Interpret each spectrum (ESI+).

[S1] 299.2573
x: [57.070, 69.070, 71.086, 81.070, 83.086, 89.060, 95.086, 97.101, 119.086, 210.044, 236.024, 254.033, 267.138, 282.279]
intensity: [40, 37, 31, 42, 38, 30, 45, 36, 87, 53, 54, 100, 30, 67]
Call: Ion C18H35O3+, likely [M+H]+ of C18H34O3; structure open. It comes off at 5.0 min.
Assigned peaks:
119.086: C9H11+
97.101: C7H13+
95.086: C7H11+
83.086: C6H11+
81.070: C6H9+
71.086: C5H11+
69.070: C5H9+
57.070: C4H9+

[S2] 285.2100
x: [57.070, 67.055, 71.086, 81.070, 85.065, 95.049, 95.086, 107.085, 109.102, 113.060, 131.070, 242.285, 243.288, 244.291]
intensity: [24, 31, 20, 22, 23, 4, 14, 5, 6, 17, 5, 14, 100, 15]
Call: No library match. Formula: undetermined. Small ions: 109.102 C8H13+, 95.086 C7H11+, 85.065 C5H9O+, 81.070 C6H9+, 71.086 C5H11+, 67.055 C5H7+, 57.070 C4H9+. It comes off at 5.0 min.

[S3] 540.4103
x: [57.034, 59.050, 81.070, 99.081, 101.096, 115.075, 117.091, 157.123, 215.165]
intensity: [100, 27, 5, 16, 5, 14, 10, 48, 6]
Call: Ion C27H58NO9+, likely [M+NH4]+ of C27H54O9; structure open. Likely class: Organooxygen compounds. It comes off at 5.0 min.
Candidates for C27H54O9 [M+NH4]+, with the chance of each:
19% C=CCOCC(C)OCC(C)OCC(C)OCC(C)OCC(C)OCC(C)OCC(C)OCC(C)O (in silico)
3% C=CCOC(C)COC(C)COC(C)COC(C)COC(C)COC(C)COC(C)COC(C)CO (in silico)
78% not listed
Assigned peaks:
215.165: C12H23O3+
157.123: C9H17O2+
117.091: C6H13O2+
115.075: C6H11O2+
101.096: C6H13O+
99.081: C6H11O+
81.070: C6H9+
59.050: C3H7O+
57.034: C3H5O+

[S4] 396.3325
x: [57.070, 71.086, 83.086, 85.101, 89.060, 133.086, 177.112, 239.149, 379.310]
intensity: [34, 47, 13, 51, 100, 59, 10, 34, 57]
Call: Tentatively 2-[2-[2-[2-(2-decoxyethoxy)ethoxy]ethoxy]ethoxy]ethanol, CCCCCCCCCCOCCOCCOCCOCCOCCO or a related isomer (C20H42O6, [M+NH4]+). Likely class: Organooxygen compounds. It comes off at 5.1 min.
Candidates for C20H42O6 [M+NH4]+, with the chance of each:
53% 2-[2-[2-[2-(2-decoxyethoxy)ethoxy]ethoxy]ethoxy]ethanol, CCCCCCCCCCOCCOCCOCCOCCOCCO
6% CCCCC(C)CCCCOCCOCCOCCOCCOCCO
5% CCCCCCC(C)CCOCCOCCOCCOCCOCCO
4% CC(C)CCCCCCCOCCOCCOCCOCCOCCO
4% CCCCCC(C)CCCOCCOCCOCCOCCOCCO
28% not listed
Assigned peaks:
239.149: C10H23O6+
177.112: C8H17O4+
133.086: C6H13O3+
89.060: C4H9O2+
85.101: C6H13+
83.086: C6H11+
71.086: C5H11+
57.070: C4H9+

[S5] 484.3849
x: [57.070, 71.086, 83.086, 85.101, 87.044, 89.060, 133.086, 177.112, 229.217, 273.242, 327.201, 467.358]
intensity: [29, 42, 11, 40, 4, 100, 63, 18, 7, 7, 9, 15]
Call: Tentatively CCCCCCCCCCOCCOCCOCCOCCOCCOCCOCCO or a related isomer (C24H50O8, [M+NH4]+). Likely class: Organooxygen compounds. It comes off at 5.1 min.
Candidates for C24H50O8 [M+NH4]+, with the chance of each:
68% CCCCCCCCCCOCCOCCOCCOCCOCCOCCOCCO
32% not listed
Assigned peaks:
467.358: C24H51O8+ loss of NH3
327.201: C14H31O8+
229.217: C14H29O2+
177.112: C8H17O4+
133.086: C6H13O3+
89.060: C4H9O2+
87.044: C4H7O2+
85.101: C6H13+
83.086: C6H11+
71.086: C5H11+
57.070: C4H9+

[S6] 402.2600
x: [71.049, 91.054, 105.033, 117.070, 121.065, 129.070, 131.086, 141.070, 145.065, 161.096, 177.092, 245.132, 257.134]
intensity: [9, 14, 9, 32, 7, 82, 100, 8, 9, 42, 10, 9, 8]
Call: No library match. Tentative formulas, best first: C19H36N3O6+ (85% of fragment height). Small ions: 141.070 C11H9+, 131.086 C10H11+, 129.070 C10H9+, 121.065 C8H9O+, 117.070 C9H9+, 91.054 C7H7+, 71.049 C4H7O+. It comes off at 5.1 min.

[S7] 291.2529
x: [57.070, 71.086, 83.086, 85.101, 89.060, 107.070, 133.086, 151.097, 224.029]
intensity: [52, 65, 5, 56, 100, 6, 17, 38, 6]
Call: Tentatively 2-[2-(2-decoxyethoxy)ethoxy]ethanol, CCCCCCCCCCOCCOCCOCCO or a related isomer (C16H34O4, [M+H]+). Likely class: Organooxygen compounds. It comes off at 5.1 min.
Candidates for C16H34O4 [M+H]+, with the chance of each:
53% 2-[2-(2-decoxyethoxy)ethoxy]ethanol, CCCCCCCCCCOCCOCCOCCO
4% 2-[2-(2-decan-2-yloxyethoxy)ethoxy]ethanol, CCCCCCCCC(C)OCCOCCOCCO
43% not listed
Assigned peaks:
151.097: C6H15O4+
107.070: C4H11O3+
85.101: C6H13+
83.086: C6H11+
71.086: C5H11+
57.070: C4H9+

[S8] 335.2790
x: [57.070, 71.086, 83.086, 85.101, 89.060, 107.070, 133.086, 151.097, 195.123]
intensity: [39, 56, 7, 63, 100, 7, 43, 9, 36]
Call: Tentatively 2-[2-[2-(2-decoxyethoxy)ethoxy]ethoxy]ethanol, CCCCCCCCCCOCCOCCOCCOCCO or a related isomer (C18H38O5, [M+H]+). Likely class: Organooxygen compounds. It comes off at 5.1 min.
Candidates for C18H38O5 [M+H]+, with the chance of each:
70% 2-[2-[2-(2-decoxyethoxy)ethoxy]ethoxy]ethanol, CCCCCCCCCCOCCOCCOCCOCCO
30% not listed
Assigned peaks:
195.123: C8H19O5+
151.097: C6H15O4+
107.070: C4H11O3+
85.101: C6H13+
83.086: C6H11+
71.086: C5H11+
57.070: C4H9+

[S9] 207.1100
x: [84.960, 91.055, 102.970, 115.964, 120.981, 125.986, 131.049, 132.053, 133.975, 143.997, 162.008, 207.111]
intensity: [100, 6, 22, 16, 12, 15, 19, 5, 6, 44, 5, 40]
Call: Tentative composition C9H16N2NaO2+. This ion alone may not settle the call. Much of the strong signal is not assigned to this ion. It comes off at 5.1 min.

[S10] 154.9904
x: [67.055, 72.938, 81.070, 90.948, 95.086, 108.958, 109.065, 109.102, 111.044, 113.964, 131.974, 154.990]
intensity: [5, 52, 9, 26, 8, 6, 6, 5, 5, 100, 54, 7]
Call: Likely inorganic or metal-containing ion. It comes off at 5.1 min.

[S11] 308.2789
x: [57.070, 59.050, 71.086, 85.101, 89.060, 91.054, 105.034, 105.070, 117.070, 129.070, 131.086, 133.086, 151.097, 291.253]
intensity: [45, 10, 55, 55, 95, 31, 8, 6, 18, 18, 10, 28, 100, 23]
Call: Tentatively 2-[2-(2-decoxyethoxy)ethoxy]ethanol, CCCCCCCCCCOCCOCCOCCO or a related isomer (C16H34O4, [M+NH4]+). Likely class: Organooxygen compounds. It comes off at 5.1 min.
Candidates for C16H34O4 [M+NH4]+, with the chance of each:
32% 2-[2-(2-decoxyethoxy)ethoxy]ethanol, CCCCCCCCCCOCCOCCOCCO
6% 2-[2-[2-(7-methylnonoxy)ethoxy]ethoxy]ethanol, CCC(C)CCCCCCOCCOCCOCCO
5% 2-[2-[2-(8-methylnonoxy)ethoxy]ethoxy]ethanol, CC(C)CCCCCCCOCCOCCOCCO
4% 2-[2-[2-(3-methylnonoxy)ethoxy]ethoxy]ethanol, CCCCCCC(C)CCOCCOCCOCCO
3% 2-[2-[2-(2-methylnonoxy)ethoxy]ethoxy]ethanol, CCCCCCCC(C)COCCOCCOCCO
50% not listed
Assigned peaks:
291.253: C16H35O4+ loss of NH3
151.097: C6H15O4+
105.070: C8H9+
91.054: C7H7+
85.101: C6H13+
71.086: C5H11+
59.050: C3H7O+
57.070: C4H9+

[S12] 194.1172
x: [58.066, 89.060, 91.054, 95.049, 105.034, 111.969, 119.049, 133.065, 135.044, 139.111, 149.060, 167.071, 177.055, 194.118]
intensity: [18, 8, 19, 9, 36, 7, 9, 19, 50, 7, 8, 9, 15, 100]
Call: Tentative composition C11H16NO2+. It comes off at 5.1 min.
Assigned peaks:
194.118: precursor
149.060: C9H9O2+ loss of C2H7N
139.111: C9H15O+ loss of C2HNO
135.044: C8H7O2+ loss of C3H9N
133.065: C9H9O+ loss of C2H7NO
119.049: C8H7O+ loss of C3H9NO
105.034: C7H5O+ loss of C4H11NO
95.049: C6H7O+ loss of C5H9NO
91.054: C7H7+
58.066: C3H8N+

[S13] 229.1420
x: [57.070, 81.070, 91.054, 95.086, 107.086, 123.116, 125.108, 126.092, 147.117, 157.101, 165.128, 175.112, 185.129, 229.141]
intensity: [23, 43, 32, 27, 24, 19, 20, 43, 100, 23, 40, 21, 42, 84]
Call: Tentative composition C10H22NaO4+. This spectrum alone may not be enough to confirm it. It comes off at 5.1 min.

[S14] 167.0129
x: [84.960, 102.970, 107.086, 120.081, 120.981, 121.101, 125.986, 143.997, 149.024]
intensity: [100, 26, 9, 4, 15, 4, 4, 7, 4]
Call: Likely inorganic or metal-containing ion. It comes off at 5.1 min.

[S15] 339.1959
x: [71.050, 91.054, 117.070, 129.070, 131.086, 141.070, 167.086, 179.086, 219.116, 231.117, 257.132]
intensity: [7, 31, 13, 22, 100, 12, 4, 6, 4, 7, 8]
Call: Ion C22H27O3+, likely [M+H]+ of C22H26O3; structure open. It comes off at 5.1 min.
Assigned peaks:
257.132: C20H17+ loss of C2H10O3
219.116: C17H15+
179.086: C14H11+
167.086: C13H11+
141.070: C11H9+
131.086: C10H11+
129.070: C10H9+
117.070: C9H9+
91.054: C7H7+
71.050: C4H7O+

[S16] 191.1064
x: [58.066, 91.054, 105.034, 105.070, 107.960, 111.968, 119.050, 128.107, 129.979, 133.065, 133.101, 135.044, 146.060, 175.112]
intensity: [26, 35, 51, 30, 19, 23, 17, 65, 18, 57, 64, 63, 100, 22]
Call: Composition C12H15O2+; not identified further. It comes off at 5.1 min.
Assigned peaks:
135.044: C8H7O2+ loss of C4H8
133.101: C10H13+ loss of C2H2O2
133.065: C9H9O+ loss of C3H6O
119.050: C8H7O+ loss of C4H8O
105.070: C8H9+ loss of C4H6O2
105.034: C7H5O+ loss of C5H10O
91.054: C7H7+

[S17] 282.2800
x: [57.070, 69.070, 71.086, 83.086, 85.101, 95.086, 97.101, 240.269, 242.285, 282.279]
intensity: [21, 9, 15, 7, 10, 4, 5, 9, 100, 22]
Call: Tentative composition C18H36NO+. It comes off at 5.2 min.
Candidates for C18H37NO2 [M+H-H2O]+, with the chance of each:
8% N-[(2S,3R)-3-hydroxyhexadecan-2-yl]acetamide, CCCCCCCCCCCCCC(O)C(C)NC(C)=O
5% N-(16-hydroxyhexadecyl)acetamide, CC(=O)NCCCCCCCCCCCCCCCCO
3% N-(1-hydroxyhexadecan-2-yl)acetamide, CCCCCCCCCCCCCCC(CO)NC(C)=O
84% not listed
Assigned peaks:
282.279: precursor
240.269: C16H34N+ loss of C2H2O
97.101: C7H13+
95.086: C7H11+
85.101: C6H13+
83.086: C6H11+
71.086: C5H11+
69.070: C5H9+
57.070: C4H9+

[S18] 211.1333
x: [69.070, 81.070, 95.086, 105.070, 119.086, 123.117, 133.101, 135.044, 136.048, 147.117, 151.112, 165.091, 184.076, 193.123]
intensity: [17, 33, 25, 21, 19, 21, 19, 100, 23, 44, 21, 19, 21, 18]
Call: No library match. Formula: undetermined. Mass differences fit H2O to 193.123, C2H6O to 165.091, C2H4O2 to 151.112, CH2O2 + H2O to 147.117. Small ions: 147.117 C11H15+, 133.101 C10H13+, 123.117 C9H15+, 119.086 C9H11+, 105.070 C8H9+, 95.086 C7H11+, 81.070 C6H9+, 69.070 C5H9+. It comes off at 5.2 min.

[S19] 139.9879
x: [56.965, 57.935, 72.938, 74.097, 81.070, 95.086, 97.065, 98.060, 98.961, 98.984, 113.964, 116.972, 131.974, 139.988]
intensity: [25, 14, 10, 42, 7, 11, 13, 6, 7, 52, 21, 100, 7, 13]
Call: Likely inorganic or metal-containing ion. This scan alone may not settle the call. It comes off at 5.2 min.

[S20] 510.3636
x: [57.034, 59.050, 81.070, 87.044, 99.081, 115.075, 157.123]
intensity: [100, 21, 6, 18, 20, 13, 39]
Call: Tentative composition C25H52NO9+. It comes off at 5.2 min.
Assigned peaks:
157.123: C9H17O2+
115.075: C6H11O2+
99.081: C6H11O+
87.044: C4H7O2+
81.070: C6H9+
59.050: C3H7O+
57.034: C3H5O+

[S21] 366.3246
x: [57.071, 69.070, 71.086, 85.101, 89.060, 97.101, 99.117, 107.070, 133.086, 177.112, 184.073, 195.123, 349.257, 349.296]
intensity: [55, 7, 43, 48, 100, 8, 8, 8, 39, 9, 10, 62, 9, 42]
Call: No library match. Formula: undetermined. Small ions: 133.086 C6H13O3+, 107.070 C4H11O3+, 99.117 C7H15+, 97.101 C7H13+, 89.060 C4H9O2+, 85.101 C6H13+, 71.086 C5H11+, 69.070 C5H9+, 57.071 C4H9+. Commonly read as 133.086 (polyethylene glycol unit), 89.060 (polyethylene glycol unit), though other structures fit. It comes off at 5.3 min.

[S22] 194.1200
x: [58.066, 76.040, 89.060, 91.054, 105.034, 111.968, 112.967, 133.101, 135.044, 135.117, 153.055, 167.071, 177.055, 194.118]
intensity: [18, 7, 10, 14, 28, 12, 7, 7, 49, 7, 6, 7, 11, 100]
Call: Ion C11H16NO2+, likely [M+H]+ of C11H15NO2; structure open. It comes off at 5.3 min.
Assigned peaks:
194.118: precursor
135.117: C10H15+ loss of CHNO2
135.044: C8H7O2+ loss of C3H9N
133.101: C10H13+ loss of CH3NO2
105.034: C7H5O+ loss of C4H11NO
91.054: C7H7+
76.040: C2H6NO2+
58.066: C3H8N+

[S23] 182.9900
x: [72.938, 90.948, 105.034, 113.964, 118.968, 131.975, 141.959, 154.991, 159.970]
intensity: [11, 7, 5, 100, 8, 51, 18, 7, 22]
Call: Likely inorganic or metal-containing ion. It comes off at 5.3 min.

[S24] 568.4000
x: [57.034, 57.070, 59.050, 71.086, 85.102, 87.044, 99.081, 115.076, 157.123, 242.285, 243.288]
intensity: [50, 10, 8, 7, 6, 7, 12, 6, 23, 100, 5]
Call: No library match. Tentative formulas, best first: C35H54NO5+ (96% of fragment height). Assuming C35H54NO5+: peaks explained: 242.285 C16H36N+, 157.123 C9H17O2+, 115.076 C6H11O2+, 99.081 C6H11O+, 87.044 C4H7O2+, 85.102 C6H13+, 71.086 C5H11+, 59.050 C3H7O+, 57.070 C4H9+, 57.034 C3H5O+. It comes off at 5.3 min.

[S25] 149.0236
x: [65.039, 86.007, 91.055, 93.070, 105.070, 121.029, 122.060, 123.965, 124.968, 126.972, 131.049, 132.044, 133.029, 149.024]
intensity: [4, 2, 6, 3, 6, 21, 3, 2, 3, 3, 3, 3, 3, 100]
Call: Composition C8H5O3+; not identified further. It comes off at 5.3 min.

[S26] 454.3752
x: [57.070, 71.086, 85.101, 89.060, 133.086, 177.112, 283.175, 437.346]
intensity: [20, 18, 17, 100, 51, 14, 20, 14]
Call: Tentatively CCCCCCCCCCCOCCOCCOCCOCCOCCOCCO or a related isomer (C23H48O7, [M+NH4]+). Likely class: Organooxygen compounds. It comes off at 5.3 min.
Candidates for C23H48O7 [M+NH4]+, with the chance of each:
67% CCCCCCCCCCCOCCOCCOCCOCCOCCOCCO
33% not listed
Assigned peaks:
437.346: C23H49O7+ loss of NH3
283.175: C12H27O7+
177.112: C8H17O4+
133.086: C6H13O3+
89.060: C4H9O2+
85.101: C6H13+
71.086: C5H11+
57.070: C4H9+

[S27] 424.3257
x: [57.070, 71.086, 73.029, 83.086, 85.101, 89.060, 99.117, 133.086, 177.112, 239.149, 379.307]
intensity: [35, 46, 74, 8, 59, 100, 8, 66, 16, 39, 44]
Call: Ion C21H46NO7+, likely [M+NH4]+ of C21H42O7; structure open. Likely class: Carboxylic acids and derivatives. It comes off at 5.4 min.
Candidates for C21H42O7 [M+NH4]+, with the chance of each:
17% CCCCCCCCCCOCCOCCOCCOCCOCCOC=O (in silico)
83% not listed
Assigned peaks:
379.307: C20H43O6+ loss of CH3NO
239.149: C10H23O6+
177.112: C8H17O4+
133.086: C6H13O3+
99.117: C7H15+
89.060: C4H9O2+
85.101: C6H13+
83.086: C6H11+
73.029: C3H5O2+
71.086: C5H11+
57.070: C4H9+

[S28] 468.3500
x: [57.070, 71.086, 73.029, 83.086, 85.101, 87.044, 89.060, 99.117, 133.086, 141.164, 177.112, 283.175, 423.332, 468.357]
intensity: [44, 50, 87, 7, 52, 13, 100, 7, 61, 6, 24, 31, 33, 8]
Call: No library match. Formula: undetermined. Small ions: 141.164 C10H21+, 133.086 C6H13O3+, 99.117 C7H15+, 89.060 C4H9O2+, 87.044 C4H7O2+, 85.101 C6H13+, 83.086 C6H11+, 73.029 C3H5O2+, 71.086 C5H11+, 57.070 C4H9+. Commonly read as 133.086 (polyethylene glycol unit), 89.060 (polyethylene glycol unit), though other structures fit. It comes off at 5.4 min.

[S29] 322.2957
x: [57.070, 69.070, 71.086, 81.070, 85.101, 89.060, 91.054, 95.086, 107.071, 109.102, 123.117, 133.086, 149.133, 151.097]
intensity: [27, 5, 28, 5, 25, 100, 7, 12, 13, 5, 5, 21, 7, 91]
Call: Likely 2-[2-(2-undecoxyethoxy)ethoxy]ethanol, CCCCCCCCCCCOCCOCCOCCO or a close isomer (C17H36O4, [M+NH4]+). Likely class: Organooxygen compounds. It comes off at 5.4 min.
Candidates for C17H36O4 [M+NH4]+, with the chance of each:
70% 2-[2-(2-undecoxyethoxy)ethoxy]ethanol, CCCCCCCCCCCOCCOCCOCCO
30% not listed
Assigned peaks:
151.097: C6H15O4+
149.133: C11H17+
123.117: C9H15+
109.102: C8H13+
107.071: C4H11O3+
95.086: C7H11+
91.054: C7H7+
85.101: C6H13+
81.070: C6H9+
71.086: C5H11+
69.070: C5H9+
57.070: C4H9+

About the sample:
Instrument: Q Exactive
Method: C18 positive ESI, Q Exactive
Run type: blank
Study: Amerindians UrbanizationGradient
